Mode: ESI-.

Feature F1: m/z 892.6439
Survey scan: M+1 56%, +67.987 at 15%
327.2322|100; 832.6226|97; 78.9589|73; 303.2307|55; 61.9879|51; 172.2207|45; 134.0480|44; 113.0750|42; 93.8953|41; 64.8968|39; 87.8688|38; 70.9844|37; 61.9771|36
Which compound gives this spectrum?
Best ion formula, uncertain: C51H91NO9P-. tR 1208 s. CE 30.

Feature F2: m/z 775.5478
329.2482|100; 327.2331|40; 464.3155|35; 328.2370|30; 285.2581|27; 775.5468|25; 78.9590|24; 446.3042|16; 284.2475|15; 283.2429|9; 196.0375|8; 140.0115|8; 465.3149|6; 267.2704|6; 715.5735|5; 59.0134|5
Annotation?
A weak lead: PE O-40:7, C45H78NO7P, [M-H]-. The selected precursor is its M+1 isotope peak. tR 1210 s. CE 30.

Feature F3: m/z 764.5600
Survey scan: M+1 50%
303.2328|100 <C20H31O2->; 478.3282|25; 764.5622|21 <precursor>; 59.0136|5 <C2H3O2->; 259.2424|5 <C19H31->; 196.0378|4 <C5H11NO5P->; 255.2338|4 <C16H31O2->; 78.9589|4 <O3P->
What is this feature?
Best ion formula, uncertain: C44H79NO7P-. tR 1213 s. CE 30.

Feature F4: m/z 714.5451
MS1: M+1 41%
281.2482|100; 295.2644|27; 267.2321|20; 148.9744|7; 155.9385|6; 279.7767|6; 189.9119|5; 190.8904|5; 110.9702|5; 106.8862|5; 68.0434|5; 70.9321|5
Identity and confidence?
Formula candidates: C40H77NO7P-, score 0.90; C47H72NO4-, score 0.09. If right, neutral C40H78NO7P, [M-H]-. Assuming C40H77NO7P-: peaks explained: 295.2644 C19H35O2-, 281.2482 C18H33O2-, 267.2321 C17H31O2-. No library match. tR 1214 s. CE 30.

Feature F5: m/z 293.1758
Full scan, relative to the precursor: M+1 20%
236.1053|100 <C13H16O4-•>; 221.1546|96 <C14H21O2- (C3H4O2 lost)>; 220.1468|48 <C14H20O2-•>; 193.1600|24 <C13H21O- (C4H4O3 lost)>; 293.1765|16 <precursor>; 192.1155|8; 249.1860|5 <C16H25O2- (CO2 lost)>
Best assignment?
Likely CC(C)(C)C1=CC(O)(CCC(=O)O)C=C(C(C)(C)C)C1=O or a close isomer (C17H26O4, [M-H]-). Class: Prenol lipids. tR 1214 s. CE 30.
Chance of each structure for C17H26O4 [M-H]-: CC(C)(C)C1=CC(O)(CCC(=O)O)C=C(C(C)(C)C)C1=O 46%; something else 54%

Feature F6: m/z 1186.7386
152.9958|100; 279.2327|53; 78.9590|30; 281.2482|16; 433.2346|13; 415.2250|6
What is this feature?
Best ion formula, uncertain: C63H111O16P2-. The selected precursor is its M+1 isotope peak. tR 1215 s. CE 30.

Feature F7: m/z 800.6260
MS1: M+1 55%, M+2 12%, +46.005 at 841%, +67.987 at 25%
754.6235|100; 59.0135|76 <C2H3O2->; 592.5691|75 <C38H74NO3->; 89.0244|73 <C3H5O3->; 71.0137|55 <C3H3O2->; 119.0348|46 <C4H7O4->; 101.0243|43 <C4H5O3->; 336.3270|37 <C22H42NO->; 279.2310|14; 495.4072|11; 673.2344|11; 465.9386|10; 113.0245|10 <C5H5O3->; 564.2983|10; 346.2645|9; 234.2698|9; 132.1042|8
Annotation?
Ion formula C45H86NO10-; adduct and structure open. Class: Sphingolipids. tR 1215 s. CE 30.

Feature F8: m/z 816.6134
757.6226|100; 168.0430|87 <C4H11NO4P->; 78.9590|69 <O3P->; 281.2484|39 <C18H33O2->; 756.5916|11 <C43H83NO7P- (C2H4O2 lost)>; 309.2794|10 <C20H37O2->
Annotation?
Best ion formula, uncertain: C45H87NO9P-. Class: Glycerophospholipids. tR 1217 s. CE 30.

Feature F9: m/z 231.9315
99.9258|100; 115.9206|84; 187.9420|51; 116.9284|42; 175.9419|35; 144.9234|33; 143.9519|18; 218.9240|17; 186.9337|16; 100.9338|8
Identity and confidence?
Likely inorganic or metal-containing ion. tR 1217 s. CE 30.

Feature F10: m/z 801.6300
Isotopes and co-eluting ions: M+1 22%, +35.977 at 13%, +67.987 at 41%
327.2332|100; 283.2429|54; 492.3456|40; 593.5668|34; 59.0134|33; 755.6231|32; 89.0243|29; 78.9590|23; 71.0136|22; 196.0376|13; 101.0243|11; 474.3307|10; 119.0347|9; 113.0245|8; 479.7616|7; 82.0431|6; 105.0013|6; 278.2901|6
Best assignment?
Ion formula C45H86NO10-; adduct and structure open. The selected precursor is its M+1 isotope peak. tR 1219 s. CE 30.

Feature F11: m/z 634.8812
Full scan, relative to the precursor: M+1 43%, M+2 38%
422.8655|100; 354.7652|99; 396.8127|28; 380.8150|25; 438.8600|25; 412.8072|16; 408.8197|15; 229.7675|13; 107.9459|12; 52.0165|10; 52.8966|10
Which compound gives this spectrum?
Likely inorganic or metal-containing ion. tR 1220 s. CE 30.

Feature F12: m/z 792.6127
255.2329|100 <C16H31O2->; 283.2641|58 <C18H35O2->; 329.2485|46 <C22H33O2->; 732.5905|24 <C41H83NO7P- (C2H4O2 lost)>; 285.2589|12 <C21H33->; 140.0117|7 <C2H7NO4P->; 78.9589|7 <O3P->; 494.3627|6 <C25H53NO6P->
Best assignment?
A weak lead: PC O-34:0, C42H86NO7P, [M+HCOO]-. The spectrum may be mixed. tR 1222 s. CE 30.

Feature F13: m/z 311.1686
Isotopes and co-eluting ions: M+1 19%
311.1688|100 <precursor>; 183.0121|8 <C8H7O3S- (C9H20 lost)>; 197.0272|1 <C9H9O3S- (C8H18 lost)>; 118.0402|1
What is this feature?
Likely C11-LAS, CCCCCCC(CCCC)c1ccc(S(=O)(=O)O)cc1 or a close isomer (C17H28O3S, [M-H]-). Class: Benzene and substituted derivatives. tR 1222 s. CE 30.
Chance of each structure for C17H28O3S [M-H]-: C11-LAS, CCCCCCC(CCCC)c1ccc(S(=O)(=O)O)cc1 38%; 4-undecan-3-ylbenzenesulfonic acid, CCCCCCCCC(CC)c1ccc(S(=O)(=O)O)cc1 17%; 4-undecylbenzenesulfonic acid, CCCCCCCCCCCc1ccc(S(=O)(=O)O)cc1 7%; 4-undecan-2-ylbenzenesulfonic acid, CCCCCCCCCC(C)c1ccc(S(=O)(=O)O)cc1 4%; something else 34%

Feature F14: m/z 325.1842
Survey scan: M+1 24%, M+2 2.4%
325.1843|100 <precursor>; 183.0118|8 <C8H7O3S- (C10H22 lost)>; 241.2139|1; 88.0260|1
Identity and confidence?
Ion C18H29O3S-, likely [M-H]- of C18H30O3S; structure open. Class: Benzene and substituted derivatives. tR 1222 s. CE 30.
Chance of each structure for C18H30O3S [M-H]-: Dodecylbenzenesulfonic acid, CCCCCCCCCCCCc1ccc(S(=O)(=O)O)cc1 30%; 4-dodecan-3-ylbenzenesulfonic acid, CCCCCCCCCC(CC)c1ccc(S(=O)(=O)O)cc1 10%; 2-dodecylbenzenesulfonic acid, CCCCCCCCCCCCc1ccccc1S(=O)(=O)O 4%; something else 56%

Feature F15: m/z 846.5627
281.2485|100 <C18H33O2->; 331.2643|97 <C22H35O2->; 295.2639|57 <C19H35O2->; 297.2803|42 <C19H37O2->; 786.6058|39; 78.9590|37 <O3P->; 168.0427|26; 778.5766|24 <C45H81NO7P- (CHNaO2 lost)>; 283.2648|21 <C18H35O2->; 785.6406|13; 464.3135|5
What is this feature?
Probably PE O-40:5, C45H82NO7P, as [M-H+HCOONa]-. Another ion of the same compound would help confirm this. The spectrum may be mixed. tR 1223 s. CE 30.

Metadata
MS platform: Thermo Q Exactive Orbitrap
Method: negative mode
Run type: pooled QC
Sample metadata: material: Heart; genotype: WT; chromatography: Reversed phase; Imtakt Cadenza CD-C18 (150 x 2.1mm, 3um)
Project: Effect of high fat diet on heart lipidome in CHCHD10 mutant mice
